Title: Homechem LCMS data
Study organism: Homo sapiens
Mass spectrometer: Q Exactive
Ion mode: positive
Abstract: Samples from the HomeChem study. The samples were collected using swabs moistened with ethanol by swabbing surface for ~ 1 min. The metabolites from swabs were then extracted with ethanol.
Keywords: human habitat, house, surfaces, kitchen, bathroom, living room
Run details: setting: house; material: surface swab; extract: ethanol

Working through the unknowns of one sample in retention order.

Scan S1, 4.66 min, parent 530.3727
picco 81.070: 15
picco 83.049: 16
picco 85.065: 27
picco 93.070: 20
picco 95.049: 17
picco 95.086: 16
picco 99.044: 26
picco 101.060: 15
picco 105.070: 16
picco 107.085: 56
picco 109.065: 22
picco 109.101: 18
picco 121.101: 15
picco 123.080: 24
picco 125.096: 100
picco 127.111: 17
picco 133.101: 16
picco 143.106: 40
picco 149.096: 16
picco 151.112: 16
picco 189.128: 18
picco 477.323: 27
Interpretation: Low-mass fragments fit 151.112 C10H15O+, 149.096 C10H13O+, 143.106 C8H15O2+, 133.101 C10H13+, 127.111 C8H15O+, 125.096 C8H13O+, 123.080 C8H11O+, 121.101 C9H13+, 109.101 C8H13+, 109.065 C7H9O+, 107.085 C8H11+, 105.070 C8H9+, 101.060 C5H9O2+, 99.044 C5H7O2+, 95.086 C7H11+, 95.049 C6H7O+, 93.070 C7H9+, 85.065 C5H9O+, 83.049 C5H7O+, 81.070 C6H9+.

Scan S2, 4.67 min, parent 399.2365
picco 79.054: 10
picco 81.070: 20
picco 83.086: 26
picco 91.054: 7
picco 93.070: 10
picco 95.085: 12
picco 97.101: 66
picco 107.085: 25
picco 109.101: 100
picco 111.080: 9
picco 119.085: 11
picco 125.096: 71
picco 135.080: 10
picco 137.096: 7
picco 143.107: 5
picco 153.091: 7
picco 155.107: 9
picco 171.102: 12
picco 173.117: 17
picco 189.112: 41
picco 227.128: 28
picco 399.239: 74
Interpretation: Likely formula C21H34O7 ([M+H]+, ion C21H35O7+).
Peaks: 399.239 = C21H35O7+ (precursor); 227.128 = C12H19O4+; 189.112 = C9H17O4+; 173.117 = C9H17O3+; 171.102 = C9H15O3+; 155.107 = C9H15O2+; 153.091 = C9H13O2+; 143.107 = C8H15O2+; 137.096 = C9H13O+; 135.080 = C9H11O+; 125.096 = C8H13O+; 119.085 = C9H11+; 111.080 = C7H11O+; 109.101 = C8H13+; 107.085 = C8H11+; 97.101 = C7H13+; 95.085 = C7H11+; 93.070 = C7H9+; 91.054 = C7H7+; 83.086 = C6H11+; 81.070 = C6H9+; 79.054 = C6H7+

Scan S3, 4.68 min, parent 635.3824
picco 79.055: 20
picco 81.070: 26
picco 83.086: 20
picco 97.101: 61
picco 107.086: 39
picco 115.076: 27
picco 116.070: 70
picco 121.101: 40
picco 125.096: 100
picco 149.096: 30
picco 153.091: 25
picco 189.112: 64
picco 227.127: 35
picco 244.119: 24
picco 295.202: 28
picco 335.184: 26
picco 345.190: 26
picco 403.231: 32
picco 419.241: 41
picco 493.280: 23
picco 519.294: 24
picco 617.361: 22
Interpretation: Low-mass fragments fit 153.091 C9H13O2+, 149.096 C10H13O+, 125.096 C8H13O+, 121.101 C9H13+, 116.070 C5H10NO2+, 115.076 C6H11O2+, 107.086 C8H11+, 97.101 C7H13+, 83.086 C6H11+, 81.070 C6H9+, 79.055 C6H7+.
